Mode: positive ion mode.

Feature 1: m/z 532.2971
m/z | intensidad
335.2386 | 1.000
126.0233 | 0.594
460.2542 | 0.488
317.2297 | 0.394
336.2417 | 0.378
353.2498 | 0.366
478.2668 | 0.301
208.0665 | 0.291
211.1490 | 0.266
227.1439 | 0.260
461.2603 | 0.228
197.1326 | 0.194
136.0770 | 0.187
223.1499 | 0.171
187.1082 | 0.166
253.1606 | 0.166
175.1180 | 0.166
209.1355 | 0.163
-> Tentative composition C26H46NO8S+. (p = 0.59). It comes off at 3.7 min.
Peaks: 126.0233 C2H8NO3S+ | 136.0770 C8H10NO+ | 197.1326 C15H17+ | 209.1355 C13H21S+ | 460.2542 C26H38NO4S+ (loss of H8O4) | 478.2668 C26H40NO5S+ (loss of 3 H2O)

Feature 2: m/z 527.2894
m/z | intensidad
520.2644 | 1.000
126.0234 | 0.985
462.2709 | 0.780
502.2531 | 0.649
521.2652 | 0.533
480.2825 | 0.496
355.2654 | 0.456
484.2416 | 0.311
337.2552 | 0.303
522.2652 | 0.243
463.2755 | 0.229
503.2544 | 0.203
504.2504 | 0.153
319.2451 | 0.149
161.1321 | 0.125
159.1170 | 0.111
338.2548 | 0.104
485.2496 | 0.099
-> Tentative composition C26H40N4NaO6+. This ion alone may not settle the call. Some main peaks are unassigned, so the spectrum may be mixed. It comes off at 3.8 min.

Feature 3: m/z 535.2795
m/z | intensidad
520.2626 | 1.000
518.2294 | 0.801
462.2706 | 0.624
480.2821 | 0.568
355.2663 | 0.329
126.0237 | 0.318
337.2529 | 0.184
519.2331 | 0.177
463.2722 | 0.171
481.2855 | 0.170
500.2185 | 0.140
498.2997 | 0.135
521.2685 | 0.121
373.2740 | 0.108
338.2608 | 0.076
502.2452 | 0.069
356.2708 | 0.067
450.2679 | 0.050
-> Tentative composition C26H39N4O8+. This scan alone may not settle the call. It comes off at 3.9 min.

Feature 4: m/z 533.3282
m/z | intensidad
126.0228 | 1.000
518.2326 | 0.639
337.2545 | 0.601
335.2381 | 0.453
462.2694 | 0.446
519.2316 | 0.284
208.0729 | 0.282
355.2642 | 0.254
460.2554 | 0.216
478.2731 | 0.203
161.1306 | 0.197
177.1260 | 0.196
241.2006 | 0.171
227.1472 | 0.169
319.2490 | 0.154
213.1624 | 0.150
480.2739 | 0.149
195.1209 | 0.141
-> [M+NH4]+ of C26H45NO7S; a weak lead is Taurocholic acid, CC(CCC(=O)NCCS(=O)(=O)O)C1CCC2C3C(O)CC4CC(O)CCC4(C)C3CC(O)C12C or something close to it. Class: Steroids and steroid derivatives. (p = 0.59). It comes off at 4.0 min.
Peaks: 126.0228 C2H8NO3S+ | 161.1306 C12H17+ | 177.1260 C12H17O+ | 213.1624 C16H21+ | 227.1472 C13H23OS+ | 241.2006 C15H29S+ | 462.2694 C26H40NO4S+ (loss of H9NO3) | 480.2739 C26H42NO5S+ (loss of 2 H2O + NH3)

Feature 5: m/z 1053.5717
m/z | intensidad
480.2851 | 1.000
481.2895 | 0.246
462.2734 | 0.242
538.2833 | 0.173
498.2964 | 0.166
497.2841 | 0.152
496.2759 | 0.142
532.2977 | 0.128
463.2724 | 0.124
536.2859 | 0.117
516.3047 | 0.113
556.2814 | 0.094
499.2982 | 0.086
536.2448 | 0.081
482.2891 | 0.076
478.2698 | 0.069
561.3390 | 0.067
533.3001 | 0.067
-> Ion formula C52H90N2NaO14S2+; adduct and structure open. This scan alone may not settle the call. (p = 0.93). It comes off at 4.1 min.
Ranked candidates for C26H45NO7S [2M+Na]+: taurohyocholic acid, CC(CCC(=O)NCCS(=O)(=O)O)C1CCC2C3C(O)C(O)C4CC(O)CCC4(C)C3CCC12C (8%) | Taurocholic acid, CC(CCC(=O)NCCS(=O)(=O)O)C1CCC2C3C(O)CC4CC(O)CCC4(C)C3CC(O)C12C (3%) | something else (89%)

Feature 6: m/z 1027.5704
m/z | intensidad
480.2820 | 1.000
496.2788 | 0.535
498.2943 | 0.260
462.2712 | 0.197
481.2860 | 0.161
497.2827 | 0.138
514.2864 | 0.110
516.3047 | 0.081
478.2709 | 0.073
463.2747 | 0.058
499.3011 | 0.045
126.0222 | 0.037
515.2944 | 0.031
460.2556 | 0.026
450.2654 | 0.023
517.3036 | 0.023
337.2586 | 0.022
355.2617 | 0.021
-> Tentative composition C52H87N2O14S2+. This ion alone may not settle the call. (p = 0.53). It comes off at 4.1 min.

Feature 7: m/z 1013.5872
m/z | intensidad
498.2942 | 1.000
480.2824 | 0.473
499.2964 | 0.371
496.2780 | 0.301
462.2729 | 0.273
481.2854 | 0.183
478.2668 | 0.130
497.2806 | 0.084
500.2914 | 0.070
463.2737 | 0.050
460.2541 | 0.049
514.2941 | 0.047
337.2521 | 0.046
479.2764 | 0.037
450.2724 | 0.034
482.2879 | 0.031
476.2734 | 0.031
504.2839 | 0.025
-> Tentative composition C52H89N2O13S2+. This ion alone may not settle the call. (p = 0.68). It comes off at 4.1 min.

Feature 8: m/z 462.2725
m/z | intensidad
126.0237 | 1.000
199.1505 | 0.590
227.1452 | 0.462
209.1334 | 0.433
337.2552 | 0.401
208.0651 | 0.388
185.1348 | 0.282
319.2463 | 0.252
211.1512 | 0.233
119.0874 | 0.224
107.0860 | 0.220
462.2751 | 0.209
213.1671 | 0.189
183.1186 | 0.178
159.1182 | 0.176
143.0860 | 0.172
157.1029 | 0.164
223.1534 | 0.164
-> Tentative composition C26H40NO4S+. (p = 0.64). It comes off at 4.2 min.
Peaks: 107.0860 C8H11+ | 126.0237 C2H8NO3S+ | 143.0860 C11H11+ | 159.1182 C12H15+ | 185.1348 C11H21S+ | 208.0651 C7H14NO4S+ | 211.1512 C13H23S+ | 213.1671 C13H25S+ | 223.1534 C14H23S+ | 319.2463 C21H35S+ (loss of C5H5NO4)

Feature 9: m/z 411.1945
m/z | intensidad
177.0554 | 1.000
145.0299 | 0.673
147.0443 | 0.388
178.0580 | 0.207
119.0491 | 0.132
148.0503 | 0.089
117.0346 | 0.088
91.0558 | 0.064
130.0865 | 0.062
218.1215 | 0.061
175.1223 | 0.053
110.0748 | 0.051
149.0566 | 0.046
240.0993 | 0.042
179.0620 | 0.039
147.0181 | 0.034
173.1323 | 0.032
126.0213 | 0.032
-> [M+H]+ of C23H26N2O5; best candidate, uncertain: COc1cc(C=CC(=O)NCCCCNC(=O)C=Cc2ccc(O)cc2)ccc1O. This scan alone may not settle the call. (p = 0.62). It comes off at 4.3 min.
Peaks: 91.0558 C7H7+ | 117.0346 C8H5O+ | 119.0491 C8H7O+ | 130.0865 C6H12NO2+ | 145.0299 C9H5O2+ | 147.0443 C9H7O2+ | 149.0566 C4H9N2O4+ | 175.1223 C11H15N2+ | 177.0554 C10H9O3+
Ranked candidates for C23H26N2O5 [M+H]+: COc1cc(C=CC(=O)NCCCCNC(=O)C=Cc2ccc(O)cc2)ccc1O (62%) | something else (38%)

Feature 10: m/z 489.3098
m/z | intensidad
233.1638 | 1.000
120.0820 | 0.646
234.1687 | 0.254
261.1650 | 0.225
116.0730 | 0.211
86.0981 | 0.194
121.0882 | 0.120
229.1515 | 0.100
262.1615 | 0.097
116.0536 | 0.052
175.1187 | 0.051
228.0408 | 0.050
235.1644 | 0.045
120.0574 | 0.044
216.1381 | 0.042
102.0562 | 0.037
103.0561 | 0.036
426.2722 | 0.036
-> Tentative composition C26H41N4O5+. This scan alone may not settle the call. (p = 0.63). It comes off at 4.4 min.
Peaks: 86.0981 C5H12N+ | 120.0820 C8H10N+ | 175.1187 C6H15N4O2+ | 216.1381 C14H18NO+ | 228.0408 C11H6N3O3+ | 233.1638 C14H21N2O+ | 235.1644 C10H23N2O4+ | 261.1650 C20H21+ | 262.1615 C19H20N+

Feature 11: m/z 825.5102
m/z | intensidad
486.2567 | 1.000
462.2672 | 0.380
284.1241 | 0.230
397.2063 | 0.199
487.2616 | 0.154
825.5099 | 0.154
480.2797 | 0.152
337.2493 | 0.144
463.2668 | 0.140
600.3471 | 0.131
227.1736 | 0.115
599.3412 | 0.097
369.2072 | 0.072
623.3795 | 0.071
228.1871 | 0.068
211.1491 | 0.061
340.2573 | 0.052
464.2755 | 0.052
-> Tentative composition C39H69N8O11+. This scan alone may not settle the call. (p = 0.75). It comes off at 4.4 min.

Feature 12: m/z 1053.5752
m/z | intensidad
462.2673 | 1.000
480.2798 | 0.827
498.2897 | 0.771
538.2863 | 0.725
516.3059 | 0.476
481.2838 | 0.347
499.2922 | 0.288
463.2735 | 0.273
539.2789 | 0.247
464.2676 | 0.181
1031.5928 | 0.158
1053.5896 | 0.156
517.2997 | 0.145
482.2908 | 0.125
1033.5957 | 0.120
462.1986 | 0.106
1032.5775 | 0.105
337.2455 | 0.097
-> Ion formula C52H90N2NaO14S2+; adduct and structure open. This scan alone may not settle the call. (p = 0.94). It comes off at 4.5 min.

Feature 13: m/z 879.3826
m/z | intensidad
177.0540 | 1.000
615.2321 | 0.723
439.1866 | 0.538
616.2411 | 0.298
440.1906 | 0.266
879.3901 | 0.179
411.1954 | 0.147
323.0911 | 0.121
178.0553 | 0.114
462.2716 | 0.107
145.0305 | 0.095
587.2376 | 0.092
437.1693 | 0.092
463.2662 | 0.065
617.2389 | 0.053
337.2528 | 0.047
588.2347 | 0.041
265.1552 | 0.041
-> Ion C48H55N4O12+, likely [M+H]+ of C48H54N4O12; structure open. (p = 0.72). It comes off at 4.6 min.
Peaks: 177.0540 C10H9O3+ | 265.1552 C14H21N2O3+ | 337.2528 C24H33O+ | 879.3901 C48H55N4O12+ precursor

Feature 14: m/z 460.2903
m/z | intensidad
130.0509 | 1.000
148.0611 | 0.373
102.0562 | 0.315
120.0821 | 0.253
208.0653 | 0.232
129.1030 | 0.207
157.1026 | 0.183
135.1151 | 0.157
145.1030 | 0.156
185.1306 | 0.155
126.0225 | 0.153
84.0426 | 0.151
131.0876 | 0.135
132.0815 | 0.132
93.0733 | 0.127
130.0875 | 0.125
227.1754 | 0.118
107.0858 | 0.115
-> Ion C23H42NO8+, likely [M+H]+ of C23H41NO8; structure open. Class: Carboxylic acids and derivatives. This scan alone may not settle the call. (p = 0.75). It comes off at 4.7 min.
Peaks: 84.0426 C4H6NO+ | 102.0562 C4H8NO2+ | 107.0858 C8H11+ | 120.0821 C8H10N+ | 130.0509 C5H8NO3+ | 130.0875 C6H12NO2+ | 132.0815 C9H10N+ | 135.1151 C10H15+ | 145.1030 C11H13+ | 148.0611 C5H10NO4+ | 157.1026 C12H13+ | 185.1306 C14H17+

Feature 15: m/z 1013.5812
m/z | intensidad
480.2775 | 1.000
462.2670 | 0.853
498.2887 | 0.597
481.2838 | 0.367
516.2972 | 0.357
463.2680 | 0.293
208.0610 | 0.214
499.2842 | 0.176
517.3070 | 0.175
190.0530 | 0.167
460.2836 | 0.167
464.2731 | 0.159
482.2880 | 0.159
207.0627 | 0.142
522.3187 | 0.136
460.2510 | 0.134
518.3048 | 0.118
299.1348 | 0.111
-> Tentative composition C52H89N2O13S2+. This ion alone may not settle the call. (p = 0.70). It comes off at 4.7 min.
Peaks: 190.0530 C7H12NO3S+ | 208.0610 C10H10NO4+

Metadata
Sample origin: Mus musculus
Acquired on: maXis
Method: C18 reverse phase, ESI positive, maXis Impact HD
Extract: methanol-water (7:3)
Treatment: gavage of Tyrosocholic acid
Health: healthy
Material: ileum
Background: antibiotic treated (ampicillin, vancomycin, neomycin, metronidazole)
Dataset: Antibiotic Mice All Tissue
Repository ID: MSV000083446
